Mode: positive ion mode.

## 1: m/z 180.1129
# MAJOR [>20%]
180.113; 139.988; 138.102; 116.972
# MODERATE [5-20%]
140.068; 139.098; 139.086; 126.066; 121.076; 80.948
Ion C9H14N3O+, likely [M+H]+ of C9H13N3O; structure open. Elutes at 419 s.

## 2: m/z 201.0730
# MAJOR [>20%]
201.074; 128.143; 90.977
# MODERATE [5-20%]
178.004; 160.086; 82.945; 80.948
No annotation. Elutes at 416 s.

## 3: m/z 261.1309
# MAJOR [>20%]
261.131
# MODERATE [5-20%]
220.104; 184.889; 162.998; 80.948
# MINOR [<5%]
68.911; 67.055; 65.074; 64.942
The ion is C10H22NaO6+. Another ion of the same compound would help confirm this. Elutes at 416 s.

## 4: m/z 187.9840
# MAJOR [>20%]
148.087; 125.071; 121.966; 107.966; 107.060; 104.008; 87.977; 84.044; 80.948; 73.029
Likely inorganic or metal-containing ion. This scan alone may not settle the call. (p = 0.75). Elutes at 417 s.

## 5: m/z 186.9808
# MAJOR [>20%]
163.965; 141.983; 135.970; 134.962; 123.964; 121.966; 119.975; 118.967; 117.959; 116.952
Likely inorganic or metal-containing ion. (p = 0.80). Elutes at 416 s.

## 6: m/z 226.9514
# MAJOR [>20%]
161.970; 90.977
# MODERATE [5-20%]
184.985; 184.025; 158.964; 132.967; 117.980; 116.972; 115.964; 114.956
Likely inorganic or metal-containing ion. (p = 0.80). Elutes at 421 s.

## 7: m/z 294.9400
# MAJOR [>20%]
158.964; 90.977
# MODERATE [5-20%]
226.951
Likely inorganic or metal-containing ion. (p = 0.80). Elutes at 420 s.

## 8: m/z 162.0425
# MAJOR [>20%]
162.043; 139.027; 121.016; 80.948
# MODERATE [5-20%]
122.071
The ion is C6H9KN3+. Another ion of the same compound would help confirm this. Elutes at 415 s.

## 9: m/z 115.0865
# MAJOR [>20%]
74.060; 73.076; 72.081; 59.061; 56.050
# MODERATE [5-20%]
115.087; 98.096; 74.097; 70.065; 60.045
Ion C5H11N2O+, likely [M+H]+ of C5H10N2O; structure open. (p = 0.89). Elutes at 415 s.
Ranked candidates for C5H10N2O [M+H]+: N-(1-aminopropylidene)acetamide, CCC(N)=NC(C)=O 0.10 | N-ethanimidoyl-N-methylacetamide, CC(=N)N(C)C(C)=O 0.05 | none of these 0.85
Peak formulas, by exact mass: 115.087 = C5H11N2O+ (precursor) | 74.060 = C3H8NO+ | 73.076 = C3H9N2+ | 72.081 = C4H10N+ | 70.065 = C4H8N+ | 60.045 = C2H6NO+ | 59.061 = C2H7N2+ | 56.050 = C3H6N+

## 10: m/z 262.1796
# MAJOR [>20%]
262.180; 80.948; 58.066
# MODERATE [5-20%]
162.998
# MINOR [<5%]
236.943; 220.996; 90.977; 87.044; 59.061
Ion formula probably C16H24NO2+. This scan alone may not settle the call. Elutes at 418 s.

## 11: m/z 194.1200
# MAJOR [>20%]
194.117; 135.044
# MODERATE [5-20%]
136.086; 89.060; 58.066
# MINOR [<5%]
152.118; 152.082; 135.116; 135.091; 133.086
Ion C11H16NO2+, likely [M+H]+ of C11H15NO2; structure open. (p = 0.88). Elutes at 415 s.
Peak formulas, by exact mass: 194.117 = C11H16NO2+ (precursor) | 135.116 = C10H15+ | 135.044 = C8H7O2+ | 58.066 = C3H8N+

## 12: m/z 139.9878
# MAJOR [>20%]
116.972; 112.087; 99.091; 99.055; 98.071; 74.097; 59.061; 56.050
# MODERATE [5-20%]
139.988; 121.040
Likely inorganic or metal-containing ion. This scan alone may not settle the call. (p = 0.78). Elutes at 414 s.

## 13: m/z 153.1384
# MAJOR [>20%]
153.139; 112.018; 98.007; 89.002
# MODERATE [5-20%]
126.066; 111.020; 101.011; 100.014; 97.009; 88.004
Ion formula probably C9H17N2+. This scan alone may not settle the call. Some main peaks are unassigned, so the spectrum may be mixed. Elutes at 420 s.

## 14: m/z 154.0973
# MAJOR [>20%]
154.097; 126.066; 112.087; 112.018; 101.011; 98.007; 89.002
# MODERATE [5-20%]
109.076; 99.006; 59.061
Ion C7H12N3O+, likely [M+H]+ of C7H11N3O; structure open. Elutes at 419 s.

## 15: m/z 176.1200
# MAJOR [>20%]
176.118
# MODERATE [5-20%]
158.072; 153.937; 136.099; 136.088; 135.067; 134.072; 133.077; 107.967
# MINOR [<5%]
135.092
Ion C10H14N3+, likely [M+H]+ of C10H13N3; structure open. Elutes at 417 s.

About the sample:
Source given for the study: environmental samples
Mass spectrometer: Q Exactive
Preparation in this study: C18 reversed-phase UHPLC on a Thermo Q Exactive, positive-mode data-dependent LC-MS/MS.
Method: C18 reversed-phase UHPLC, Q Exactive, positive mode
Dataset: EMP 500 Metabolomics
